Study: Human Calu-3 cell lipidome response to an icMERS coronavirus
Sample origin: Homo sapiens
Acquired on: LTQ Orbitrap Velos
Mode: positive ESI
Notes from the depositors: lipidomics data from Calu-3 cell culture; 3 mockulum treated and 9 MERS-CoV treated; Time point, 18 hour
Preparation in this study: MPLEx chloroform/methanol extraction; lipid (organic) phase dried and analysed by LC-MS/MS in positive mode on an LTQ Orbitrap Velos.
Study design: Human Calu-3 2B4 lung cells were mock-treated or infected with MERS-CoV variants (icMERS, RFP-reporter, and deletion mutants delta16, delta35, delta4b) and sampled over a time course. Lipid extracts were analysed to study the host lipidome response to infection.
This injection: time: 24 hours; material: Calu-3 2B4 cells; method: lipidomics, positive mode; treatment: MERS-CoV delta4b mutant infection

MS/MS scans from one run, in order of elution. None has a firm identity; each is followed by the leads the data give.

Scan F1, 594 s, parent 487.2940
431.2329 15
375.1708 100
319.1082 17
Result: Tentatively CC(C)(C)c1cc2c(c(C(C)(C)C)c1)OP(=O)(O)Oc1c(cc(C(C)(C)C)cc1C(C)(C)C)C2 (C29H43O4P, [M+H]+). Likely class: Organic phosphoric acids and derivatives. (p = 0.54).
Peak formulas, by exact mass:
m/z 431.2329 C25H36O4P+ (C4H8 lost)
m/z 375.1708 C21H28O4P+
m/z 319.1082 C17H20O4P+
Structure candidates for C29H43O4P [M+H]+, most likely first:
CC(C)(C)c1cc2c(c(C(C)(C)C)c1)OP(=O)(O)Oc1c(cc(C(C)(C)C)cc1C(C)(C)C)C2 54%
CC(C)(C)c1ccc2c(C(C)(C)C)c1Cc1c(C(C)(C)C)ccc(c1C(C)(C)C)OP(=O)(O)O2 4%
COP1(=O)Oc2c(cc(C(C)(C)C)cc2C(C)(C)C)-c2cc(C(C)(C)C)cc(C(C)(C)C)c2O1 4%
CC(C)(C)c1cc2c(c(C(C)(C)C)c1)Cc1c(cc(C(C)(C)C)cc1C(C)(C)C)OP(=O)(O)O2 4%
not listed 34%

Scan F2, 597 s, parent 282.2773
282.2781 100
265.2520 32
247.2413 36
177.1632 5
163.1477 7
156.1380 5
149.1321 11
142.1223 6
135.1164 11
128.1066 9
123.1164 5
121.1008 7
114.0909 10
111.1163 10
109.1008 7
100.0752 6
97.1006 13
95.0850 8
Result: Tentatively the lipid FA 18:1 amide (C18H35NO, [M+H]+). (p = 0.61).
Peak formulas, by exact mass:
m/z 282.2781 precursor
m/z 265.2520 C18H33O+ (NH3 lost)
m/z 247.2413 C18H31+ (H2O + NH3 lost)
m/z 156.1380 C9H18NO+
m/z 149.1321 C11H17+
m/z 142.1223 C8H16NO+
m/z 135.1164 C10H15+
m/z 128.1066 C7H14NO+
m/z 123.1164 C9H15+
m/z 121.1008 C9H13+
m/z 114.0909 C6H12NO+
m/z 111.1163 C8H15+
m/z 109.1008 C8H13+
m/z 100.0752 C5H10NO+
m/z 97.1006 C7H13+
m/z 95.0850 C7H11+

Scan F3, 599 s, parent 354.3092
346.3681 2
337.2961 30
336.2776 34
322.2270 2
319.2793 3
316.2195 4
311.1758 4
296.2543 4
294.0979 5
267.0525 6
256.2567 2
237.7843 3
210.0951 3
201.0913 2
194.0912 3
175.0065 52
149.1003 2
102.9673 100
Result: Reads as siloxane background ion. This scan alone may not settle the call. (p = 0.93)

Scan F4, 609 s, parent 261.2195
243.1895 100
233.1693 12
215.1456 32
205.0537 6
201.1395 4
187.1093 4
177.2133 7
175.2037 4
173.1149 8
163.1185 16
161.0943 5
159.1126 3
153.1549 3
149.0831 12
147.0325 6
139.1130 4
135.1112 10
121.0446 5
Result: Composition C18H29O+; not identified further. This scan alone may not settle the call. Some main peaks are unassigned, so the spectrum may be mixed.

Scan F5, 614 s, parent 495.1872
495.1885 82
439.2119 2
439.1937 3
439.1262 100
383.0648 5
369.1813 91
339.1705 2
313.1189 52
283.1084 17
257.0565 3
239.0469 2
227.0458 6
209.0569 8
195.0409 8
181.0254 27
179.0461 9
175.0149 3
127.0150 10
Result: Precursor loses C4H8 to 439.1262. Candidate ion formulas, none certain: C21H37O9P2+ (score 0.79, explains 91%). If right, neutral C21H36O9P2, [M+H]+. Under C21H37O9P2+: main product ions: 439.1262 C17H29O9P2+, 383.0648 C13H21O9P2+, 369.1813 C19H30O5P+, 313.1189 C15H22O5P+, 283.1084 C14H20O4P+, 227.0458 C10H12O4P+, 209.0569 C7H14O5P+, 195.0409 C6H12O5P+, 181.0254 C5H10O5P+, 179.0461 C6H12O4P+, 127.0150 C2H8O4P+.

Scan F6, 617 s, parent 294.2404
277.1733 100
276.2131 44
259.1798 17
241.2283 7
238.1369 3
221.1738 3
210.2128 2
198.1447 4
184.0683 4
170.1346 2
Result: Composition C18H32NO2+; not identified further. This scan alone may not settle the call. Some main peaks are unassigned, so the spectrum may be mixed.

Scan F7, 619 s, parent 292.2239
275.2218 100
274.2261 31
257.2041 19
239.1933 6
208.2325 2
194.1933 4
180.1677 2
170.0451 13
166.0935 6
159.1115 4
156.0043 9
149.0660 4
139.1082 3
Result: Tentative composition C18H30NO2+. This scan alone may not settle the call.

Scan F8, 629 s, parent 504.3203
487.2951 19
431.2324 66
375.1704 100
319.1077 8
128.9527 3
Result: Tentative composition C29H47NO4P+. (p = 0.59).
Peak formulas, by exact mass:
m/z 487.2951 C29H44O4P+ (NH3 lost)
m/z 431.2324 C25H36O4P+ (C4H11N lost)
m/z 375.1704 C21H28O4P+
m/z 319.1077 C17H20O4P+
Structure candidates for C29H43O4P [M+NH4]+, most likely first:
CC(C)(C)c1cc2c(c(C(C)(C)C)c1)OP(=O)(O)Oc1c(cc(C(C)(C)C)cc1C(C)(C)C)C2 47%
not listed 53%
